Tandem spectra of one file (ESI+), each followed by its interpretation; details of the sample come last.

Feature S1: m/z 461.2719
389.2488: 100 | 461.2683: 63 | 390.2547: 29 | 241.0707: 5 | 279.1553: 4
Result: Likely formula C21H42O9 ([M+Na]+, ion C21H42NaO9+). A better scan would help confirm this. Retention time: 4.6 min.
Chance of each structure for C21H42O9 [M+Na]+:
CCCCCCOCCOCCOCCOCCOCCOCCOCCC(=O)O: 0.35
CC(O)COC(C)COC(C)COC(C)COC(C)COC(C)COCCC(=O)O: 0.15
something else: 0.50

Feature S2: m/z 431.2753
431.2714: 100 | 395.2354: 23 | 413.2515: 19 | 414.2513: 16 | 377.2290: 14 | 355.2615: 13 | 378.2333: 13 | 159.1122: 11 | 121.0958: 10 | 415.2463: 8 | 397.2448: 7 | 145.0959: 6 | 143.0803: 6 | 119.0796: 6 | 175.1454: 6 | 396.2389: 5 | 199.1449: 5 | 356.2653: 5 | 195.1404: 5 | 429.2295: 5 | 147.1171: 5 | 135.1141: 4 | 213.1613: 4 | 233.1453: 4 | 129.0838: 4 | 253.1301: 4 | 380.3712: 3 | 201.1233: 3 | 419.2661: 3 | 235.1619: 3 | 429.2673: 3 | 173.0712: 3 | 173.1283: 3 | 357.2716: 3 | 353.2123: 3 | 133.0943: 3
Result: Ion formula probably C24H40NaO5+. A better scan would help confirm this. Retention time: 5.0 min.

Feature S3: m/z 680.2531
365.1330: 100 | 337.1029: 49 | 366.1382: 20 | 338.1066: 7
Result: Formula candidates: C32H42NO15+ (93% of fragment height). Retention time: 4.8 min.

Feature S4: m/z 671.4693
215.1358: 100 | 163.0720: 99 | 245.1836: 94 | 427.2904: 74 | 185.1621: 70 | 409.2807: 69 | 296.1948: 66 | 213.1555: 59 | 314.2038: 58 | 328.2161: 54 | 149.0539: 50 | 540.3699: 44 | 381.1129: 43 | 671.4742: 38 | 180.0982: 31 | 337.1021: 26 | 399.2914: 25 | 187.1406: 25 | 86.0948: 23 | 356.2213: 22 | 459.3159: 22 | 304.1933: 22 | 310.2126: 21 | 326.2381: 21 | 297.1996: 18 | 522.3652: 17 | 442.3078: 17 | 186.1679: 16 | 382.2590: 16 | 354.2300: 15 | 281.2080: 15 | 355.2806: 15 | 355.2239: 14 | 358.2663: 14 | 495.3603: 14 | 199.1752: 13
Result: Low-mass fragments fit 86.0948 C5H12N+. Retention time: 4.9 min.

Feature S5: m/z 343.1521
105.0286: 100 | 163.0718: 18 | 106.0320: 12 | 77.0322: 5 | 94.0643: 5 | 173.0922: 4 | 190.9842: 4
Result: Ion formula probably C20H23O5+. Much of the strong signal is not assigned to this ion. Retention time: 4.6 min.

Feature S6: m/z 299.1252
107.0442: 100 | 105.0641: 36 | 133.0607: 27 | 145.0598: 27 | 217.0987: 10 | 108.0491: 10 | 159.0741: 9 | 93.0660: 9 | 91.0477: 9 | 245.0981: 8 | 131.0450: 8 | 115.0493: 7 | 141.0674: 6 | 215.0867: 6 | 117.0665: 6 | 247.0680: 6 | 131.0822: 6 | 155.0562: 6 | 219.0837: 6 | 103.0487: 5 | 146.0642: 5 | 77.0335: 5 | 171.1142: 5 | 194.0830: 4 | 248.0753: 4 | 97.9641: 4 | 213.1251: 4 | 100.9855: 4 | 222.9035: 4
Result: Ion formula C18H19O4+; adduct and structure open. A better scan would help confirm this. Much of the strong signal is not assigned to this ion. Retention time: 4.9 min.

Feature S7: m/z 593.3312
343.1608: 100 [C19H23N2O4+] | 344.1710: 86 [C22H22N3O+] | 593.3253: 46 [precursor] | 345.1738: 33 | 468.2441: 27 [C26H34N3O5+] | 337.1017: 19 | 466.2354: 18 [C31H32NO3+] | 469.2542: 16 [C28H37O6+] | 299.1388: 12 [C22H19O+] | 591.3154: 10 | 467.2535: 8 | 366.1379: 7 | 365.1604: 7 | 591.2531: 7 | 173.1373: 6 [C7H17N4O+] | 233.1126: 6 | 336.0334: 5 | 325.1485: 5 | 175.1110: 5 [C12H15O+] | 301.1702: 5 | 471.3053: 5 | 282.1418: 5 [C13H20N3O4+] | 279.1545: 5 | 175.0440: 5 [C4H7N4O4+] | 381.2335: 5 [C20H33N2O5+] | 395.1971: 4 | 573.2640: 4 | 422.2304: 4 [C26H32NO4+] | 467.1850: 4 [C24H27N4O6+] | 269.1504: 4 [C18H21O2+] | 326.1334: 4 | 271.1246: 4 [C12H19N2O5+] | 272.1812: 4
Result: Likely formula C33H44N4O6 ([M+H]+, ion C33H45N4O6+). Retention time: 5.0 min.
Chance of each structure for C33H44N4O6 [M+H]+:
Urobilinogen, CCC1=C(C)C(Cc2[nH]c(Cc3[nH]c(CC4NC(=O)C(C)=C4CC)c(C)c3CCC(=O)O)c(CCC(=O)O)c2C)NC1=O: 0.47
CCC=C(C)C(Cc1[nH]c(C=C2N=C(CC3NC(=O)C(C)=C3CC)C(C)=C2CCC(=O)O)c(CCC(=O)O)c1C)NC=O: 0.05
CCC1=C(C)C(CC2=C(C)C(CCC(=O)O)C(=Cc3[nH]c(C=C4N=C(O)C(C)C4CC)c(C)c3CCC(=O)O)N2)NC1=O: 0.03
something else: 0.45

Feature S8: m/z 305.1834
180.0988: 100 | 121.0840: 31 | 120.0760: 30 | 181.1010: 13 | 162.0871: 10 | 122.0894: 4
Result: Low-mass fragments fit 121.0840 C5H13O3+. Formula candidates: C17H25N2O3+ (52% of fragment height). Retention time: 4.5 min.

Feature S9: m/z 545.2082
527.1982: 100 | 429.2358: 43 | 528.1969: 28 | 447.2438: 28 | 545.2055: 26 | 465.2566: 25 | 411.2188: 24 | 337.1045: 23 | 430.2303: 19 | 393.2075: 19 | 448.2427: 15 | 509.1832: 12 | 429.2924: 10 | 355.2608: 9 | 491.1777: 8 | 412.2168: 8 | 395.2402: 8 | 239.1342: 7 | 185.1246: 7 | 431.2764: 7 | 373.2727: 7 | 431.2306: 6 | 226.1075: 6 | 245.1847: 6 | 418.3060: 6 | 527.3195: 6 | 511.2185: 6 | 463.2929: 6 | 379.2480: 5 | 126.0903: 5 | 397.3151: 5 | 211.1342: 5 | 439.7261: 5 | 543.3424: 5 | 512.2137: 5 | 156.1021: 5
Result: Losses from the precursor: 2 H2O to 509.1832. Low-mass fragments fit 126.0903 C7H12NO+. Retention time: 4.8 min.

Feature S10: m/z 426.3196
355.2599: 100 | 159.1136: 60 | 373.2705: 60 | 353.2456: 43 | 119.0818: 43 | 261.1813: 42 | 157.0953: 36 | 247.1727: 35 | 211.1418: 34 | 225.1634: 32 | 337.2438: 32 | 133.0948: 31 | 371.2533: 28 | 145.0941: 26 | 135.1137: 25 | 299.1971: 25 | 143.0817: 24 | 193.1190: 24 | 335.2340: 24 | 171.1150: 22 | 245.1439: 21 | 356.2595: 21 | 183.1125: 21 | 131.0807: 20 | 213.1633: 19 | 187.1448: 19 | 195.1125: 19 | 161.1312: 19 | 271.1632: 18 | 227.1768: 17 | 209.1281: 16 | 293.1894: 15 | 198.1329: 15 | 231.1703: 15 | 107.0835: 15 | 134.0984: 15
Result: Likely cholic acid, CC(CCC(=O)O)C1CCC2C3C(O)CC4CC(O)CCC4(C)C3CC(O)C12C or a close isomer (C24H40O5, [M+NH4]+). Much of the strong signal is not assigned to this ion. Retention time: 4.9 min.

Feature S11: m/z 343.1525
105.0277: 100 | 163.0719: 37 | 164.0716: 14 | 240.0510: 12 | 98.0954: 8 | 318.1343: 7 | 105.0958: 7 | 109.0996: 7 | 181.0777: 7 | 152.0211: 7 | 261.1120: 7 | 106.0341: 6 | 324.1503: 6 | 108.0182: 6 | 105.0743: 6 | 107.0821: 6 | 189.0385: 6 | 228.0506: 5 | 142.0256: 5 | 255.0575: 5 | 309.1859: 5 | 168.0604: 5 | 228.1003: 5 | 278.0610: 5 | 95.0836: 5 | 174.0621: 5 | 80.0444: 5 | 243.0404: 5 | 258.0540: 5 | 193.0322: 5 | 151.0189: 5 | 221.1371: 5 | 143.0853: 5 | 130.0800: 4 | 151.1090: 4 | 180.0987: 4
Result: Ion formula C20H23O5+; adduct and structure open. A better scan would help confirm this. Much of the strong signal is not assigned to this ion. Retention time: 4.7 min.

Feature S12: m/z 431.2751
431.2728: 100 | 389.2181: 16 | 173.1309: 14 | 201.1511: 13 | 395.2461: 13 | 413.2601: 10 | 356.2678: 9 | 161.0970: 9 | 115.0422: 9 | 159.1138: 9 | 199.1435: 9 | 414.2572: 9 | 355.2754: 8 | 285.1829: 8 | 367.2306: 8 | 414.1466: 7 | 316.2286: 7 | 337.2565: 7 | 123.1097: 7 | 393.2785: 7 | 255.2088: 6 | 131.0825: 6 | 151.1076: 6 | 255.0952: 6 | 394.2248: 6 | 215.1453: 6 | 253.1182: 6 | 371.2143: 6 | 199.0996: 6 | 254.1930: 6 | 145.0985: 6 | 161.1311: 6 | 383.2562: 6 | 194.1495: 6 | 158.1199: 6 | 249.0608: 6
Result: Ion formula probably C24H40NaO5+. A better scan would help confirm this. Retention time: 5.1 min.

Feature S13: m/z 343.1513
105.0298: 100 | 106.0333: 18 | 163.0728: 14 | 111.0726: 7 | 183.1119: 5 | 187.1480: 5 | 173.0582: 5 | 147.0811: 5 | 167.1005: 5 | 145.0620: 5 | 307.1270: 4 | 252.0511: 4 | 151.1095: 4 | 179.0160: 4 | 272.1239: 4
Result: Ion formula probably C20H23O5+. A better scan would help confirm this. Much of the strong signal is not assigned to this ion. Retention time: 4.9 min.

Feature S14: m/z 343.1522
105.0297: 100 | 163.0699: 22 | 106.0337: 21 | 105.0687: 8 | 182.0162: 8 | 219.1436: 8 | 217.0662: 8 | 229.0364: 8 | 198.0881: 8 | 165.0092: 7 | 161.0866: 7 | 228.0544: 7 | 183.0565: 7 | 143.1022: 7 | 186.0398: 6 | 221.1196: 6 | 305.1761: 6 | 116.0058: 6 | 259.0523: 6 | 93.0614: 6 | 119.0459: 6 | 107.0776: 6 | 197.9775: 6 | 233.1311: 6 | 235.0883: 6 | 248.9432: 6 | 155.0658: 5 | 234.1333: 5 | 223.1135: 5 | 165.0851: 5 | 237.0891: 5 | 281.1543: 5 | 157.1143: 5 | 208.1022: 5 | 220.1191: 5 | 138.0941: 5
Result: Ion formula C20H23O5+; adduct and structure open. A better scan would help confirm this. Much of the strong signal is not assigned to this ion. Retention time: 4.9 min.

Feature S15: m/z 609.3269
180.0975: 100 | 303.1668: 22 [C17H23N2O3+] | 337.1036: 19 [C20H17O5+] | 365.1339: 16 [C22H21O5+] | 338.1091: 10 [C18H16N3O4+] | 606.4908: 10 | 181.1036: 9 | 293.1318: 9 [C11H21N2O7+] | 413.2616: 9 | 287.1393: 8 [C21H19O+] | 510.2639: 7 | 369.1004: 6 | 181.1271: 6 [C5H17N4O3+] | 361.1706: 6 [C19H25N2O5+] | 319.2420: 5 | 276.0607: 5 | 447.2380: 5 [C31H31N2O+] | 486.2690: 5 [C30H36N3O3+] | 295.1697: 5 | 175.0323: 5 [C5H7N2O5+] | 237.0560: 5 | 347.1510: 5 [C13H23N4O7+] | 542.2926: 5 | 607.3126: 5 | 499.0123: 5 | 249.1755: 5 | 267.1446: 5 [C17H19N2O+] | 155.0767: 4 | 182.0785: 4 [C9H12NO3+] | 574.2786: 4 | 293.1676: 4 [C12H25N2O6+] | 373.1184: 4 | 475.2521: 4 | 484.2516: 4 | 153.1341: 4 | 187.1064: 4 [C8H15N2O3+]
Result: Likely formula C33H44N4O7 ([M+H]+, ion C33H45N4O7+). Class: Tetrapyrroles and derivatives. A better scan would help confirm this. Retention time: 4.8 min.
Chance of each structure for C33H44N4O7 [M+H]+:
CCC1=C(C)C(Cc2[nH]c(Cc3[nH]c(CC4NC(=O)C(C)=C4CCO)c(C)c3CCC(=O)O)c(CCC(=O)O)c2C)NC1=O: 0.22
CC=C1C(=O)NC(Cc2[nH]c(Cc3[nH]c(=CC4NC(=O)C(C)C4CC)c(=CO)c3CCC(=O)O)c(CCC(=O)O)c2C)C1C: 0.03
CCC1C(=O)NC(Cc2[nH]c(Cc3[nH]c(C=C4NC(=O)C(C)C4CC)c(C)c3CCC(=O)O)c(CCC(=O)O)c2C)C1=CO: 0.03
something else: 0.72

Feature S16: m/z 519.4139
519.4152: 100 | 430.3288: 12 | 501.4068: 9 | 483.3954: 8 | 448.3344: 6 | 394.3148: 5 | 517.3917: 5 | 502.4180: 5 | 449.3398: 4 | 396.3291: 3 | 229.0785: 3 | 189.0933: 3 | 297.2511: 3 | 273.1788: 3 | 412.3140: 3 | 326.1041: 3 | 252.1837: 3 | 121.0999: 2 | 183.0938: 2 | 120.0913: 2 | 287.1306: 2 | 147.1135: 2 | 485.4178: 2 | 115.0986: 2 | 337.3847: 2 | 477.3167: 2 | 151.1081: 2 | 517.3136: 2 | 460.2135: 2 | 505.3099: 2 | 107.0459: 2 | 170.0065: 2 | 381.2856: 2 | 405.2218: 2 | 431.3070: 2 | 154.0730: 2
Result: Low-mass fragments fit 170.0065 C6H4NO5+, 121.0999 C9H13+. Retention time: 4.7 min.

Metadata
Organism: Mus musculus
Instrument: maXis
Strain: C57BL/6NHsd
Material: feces
Title: Letrozole Treated Mice Fecal Metabolome
Repository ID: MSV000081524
